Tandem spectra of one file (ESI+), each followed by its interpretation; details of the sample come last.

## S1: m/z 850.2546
355.0607   100
371.0936   32
356.0615   31
299.0494   28
359.0194   27
284.9977   24
357.0616   21 <C18H13O8+>
429.0818   21 <C21H17O10+>
223.0473   20 <C10H9NO5+•>
372.0913   14 <C15H18NO10+>
445.1153   13 <C25H19NO7+•>
281.0366   12
360.0215   11
430.0837   10
341.0084   10
361.0186   9 <C16H9O10+>
149.0215   8
297.0697   8
373.0897   7
167.0310   6
298.0697   6
431.0870   6
What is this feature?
Best ion formula, uncertain: C42H44NO18+. Another ion of the same compound would help confirm this. Estimated probability 0.79. tR 10.2 min.

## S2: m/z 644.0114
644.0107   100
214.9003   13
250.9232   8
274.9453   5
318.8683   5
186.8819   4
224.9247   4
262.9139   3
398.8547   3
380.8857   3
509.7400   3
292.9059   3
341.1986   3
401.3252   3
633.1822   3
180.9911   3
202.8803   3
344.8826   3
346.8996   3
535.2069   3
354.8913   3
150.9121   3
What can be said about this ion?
Likely inorganic or metal-containing ion. Estimated probability 0.65. tR 12.4 min.

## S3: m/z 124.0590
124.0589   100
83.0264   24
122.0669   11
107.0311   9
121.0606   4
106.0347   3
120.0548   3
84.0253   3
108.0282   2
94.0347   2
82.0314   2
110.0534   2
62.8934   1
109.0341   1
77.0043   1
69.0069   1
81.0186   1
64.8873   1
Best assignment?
Best ion formula, uncertain: C2H7N5Na+. This spectrum alone may not be enough to confirm it. tR 12.2 min.

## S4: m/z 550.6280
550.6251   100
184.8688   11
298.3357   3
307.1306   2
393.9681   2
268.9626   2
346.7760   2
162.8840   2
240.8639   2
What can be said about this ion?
Likely inorganic or metal-containing ion. Estimated probability 0.65. tR 9.0 min.

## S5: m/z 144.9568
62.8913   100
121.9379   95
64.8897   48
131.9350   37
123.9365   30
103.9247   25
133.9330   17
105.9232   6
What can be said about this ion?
Likely inorganic or metal-containing ion. Estimated probability 0.80. tR 12.2 min.

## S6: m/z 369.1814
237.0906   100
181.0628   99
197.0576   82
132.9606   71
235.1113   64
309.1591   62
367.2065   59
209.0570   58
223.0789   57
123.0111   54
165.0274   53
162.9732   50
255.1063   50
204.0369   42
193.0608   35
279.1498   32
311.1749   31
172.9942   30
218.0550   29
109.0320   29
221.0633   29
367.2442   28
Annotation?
C21H25N2O4+; most likely C21H24N2O4 as [M+H]+. No structure assigned. tR 10.9 min.

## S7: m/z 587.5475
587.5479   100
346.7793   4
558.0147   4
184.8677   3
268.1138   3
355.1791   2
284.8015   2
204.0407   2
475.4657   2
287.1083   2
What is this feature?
Likely inorganic or metal-containing ion. This scan alone may not settle the call. Estimated probability 0.53. tR 8.4 min.

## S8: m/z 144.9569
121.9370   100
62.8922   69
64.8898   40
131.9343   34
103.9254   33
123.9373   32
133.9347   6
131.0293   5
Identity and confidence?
Likely inorganic or metal-containing ion. Estimated probability 0.80. tR 11.7 min.

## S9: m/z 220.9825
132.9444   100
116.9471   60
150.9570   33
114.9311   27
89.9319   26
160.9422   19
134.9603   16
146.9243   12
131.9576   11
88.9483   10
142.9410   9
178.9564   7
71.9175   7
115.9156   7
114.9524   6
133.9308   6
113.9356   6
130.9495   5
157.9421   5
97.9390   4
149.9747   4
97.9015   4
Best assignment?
Likely inorganic or metal-containing ion. Estimated probability 0.80. tR 12.5 min.

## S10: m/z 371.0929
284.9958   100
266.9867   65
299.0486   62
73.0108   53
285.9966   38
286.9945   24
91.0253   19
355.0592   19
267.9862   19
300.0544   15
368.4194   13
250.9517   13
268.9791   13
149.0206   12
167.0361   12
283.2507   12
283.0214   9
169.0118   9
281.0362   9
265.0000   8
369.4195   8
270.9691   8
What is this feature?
No confident match or formula. tR 7.8 min.

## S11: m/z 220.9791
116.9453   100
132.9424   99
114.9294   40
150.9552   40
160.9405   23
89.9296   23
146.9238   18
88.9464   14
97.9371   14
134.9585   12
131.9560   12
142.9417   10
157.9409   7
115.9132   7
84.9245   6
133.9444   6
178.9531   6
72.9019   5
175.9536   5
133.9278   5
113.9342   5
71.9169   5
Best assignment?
Likely inorganic or metal-containing ion. Estimated probability 0.80. tR 12.5 min.

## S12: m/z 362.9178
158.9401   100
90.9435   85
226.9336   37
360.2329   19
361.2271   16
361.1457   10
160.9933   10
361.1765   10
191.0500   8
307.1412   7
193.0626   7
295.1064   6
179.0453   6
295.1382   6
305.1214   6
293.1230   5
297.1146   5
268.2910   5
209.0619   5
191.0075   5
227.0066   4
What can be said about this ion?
Likely inorganic or metal-containing ion. Estimated probability 0.80. tR 12.1 min.

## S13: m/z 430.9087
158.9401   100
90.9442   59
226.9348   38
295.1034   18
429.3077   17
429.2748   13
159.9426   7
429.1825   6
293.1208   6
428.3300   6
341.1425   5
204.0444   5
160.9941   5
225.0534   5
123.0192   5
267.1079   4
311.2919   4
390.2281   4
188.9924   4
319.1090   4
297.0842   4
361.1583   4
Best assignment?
Likely inorganic or metal-containing ion. Estimated probability 0.80. tR 11.4 min.

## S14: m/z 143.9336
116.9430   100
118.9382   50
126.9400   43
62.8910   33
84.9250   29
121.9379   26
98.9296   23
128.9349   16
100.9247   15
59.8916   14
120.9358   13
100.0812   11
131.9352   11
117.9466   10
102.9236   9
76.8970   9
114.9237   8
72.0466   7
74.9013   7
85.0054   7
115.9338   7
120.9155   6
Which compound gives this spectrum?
Likely inorganic or metal-containing ion. Estimated probability 0.80. tR 12.3 min.

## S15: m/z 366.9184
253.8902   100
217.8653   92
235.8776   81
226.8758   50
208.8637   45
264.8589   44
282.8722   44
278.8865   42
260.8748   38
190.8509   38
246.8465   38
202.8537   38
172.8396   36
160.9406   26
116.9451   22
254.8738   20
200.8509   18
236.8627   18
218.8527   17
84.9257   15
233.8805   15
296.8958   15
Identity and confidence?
Likely inorganic or metal-containing ion. Estimated probability 0.80. tR 12.4 min.

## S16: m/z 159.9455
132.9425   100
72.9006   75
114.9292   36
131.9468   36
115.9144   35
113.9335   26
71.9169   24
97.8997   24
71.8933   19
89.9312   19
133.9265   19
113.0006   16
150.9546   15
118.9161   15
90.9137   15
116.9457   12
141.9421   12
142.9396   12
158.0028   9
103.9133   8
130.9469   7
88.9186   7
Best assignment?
Likely inorganic or metal-containing ion. Estimated probability 0.80. tR 12.5 min.

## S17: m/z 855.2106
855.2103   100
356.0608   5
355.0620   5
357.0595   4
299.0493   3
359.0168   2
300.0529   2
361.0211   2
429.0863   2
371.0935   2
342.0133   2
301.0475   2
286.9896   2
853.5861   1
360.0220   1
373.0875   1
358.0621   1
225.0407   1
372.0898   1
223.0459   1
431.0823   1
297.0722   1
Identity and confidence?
Best ion formula, uncertain: C42H40NaO18+. This scan alone may not settle the call. tR 10.2 min.

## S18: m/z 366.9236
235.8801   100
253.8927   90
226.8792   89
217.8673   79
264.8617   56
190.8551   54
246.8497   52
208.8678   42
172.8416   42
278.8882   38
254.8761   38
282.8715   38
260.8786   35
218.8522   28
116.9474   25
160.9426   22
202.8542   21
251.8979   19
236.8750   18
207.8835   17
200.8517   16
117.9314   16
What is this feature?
Likely inorganic or metal-containing ion. Estimated probability 0.80. tR 12.5 min.

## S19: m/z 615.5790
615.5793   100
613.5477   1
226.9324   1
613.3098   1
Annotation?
Likely inorganic or metal-containing ion. This scan alone may not settle the call. Estimated probability 0.78. tR 11.1 min.

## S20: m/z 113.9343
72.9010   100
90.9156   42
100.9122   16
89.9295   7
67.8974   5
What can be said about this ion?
Likely inorganic or metal-containing ion. Estimated probability 0.80. tR 12.5 min.

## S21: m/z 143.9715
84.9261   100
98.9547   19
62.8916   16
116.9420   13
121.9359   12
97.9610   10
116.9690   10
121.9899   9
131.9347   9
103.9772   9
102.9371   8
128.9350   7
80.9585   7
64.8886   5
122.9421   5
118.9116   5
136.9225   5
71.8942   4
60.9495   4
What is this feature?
Likely inorganic or metal-containing ion. Estimated probability 0.80. tR 12.3 min.

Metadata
Instrument: maXis
This injection: run type: blank; method: C18 reverse phase, ESI positive, maXis
Title: Sarcophyton coral samples from Palau
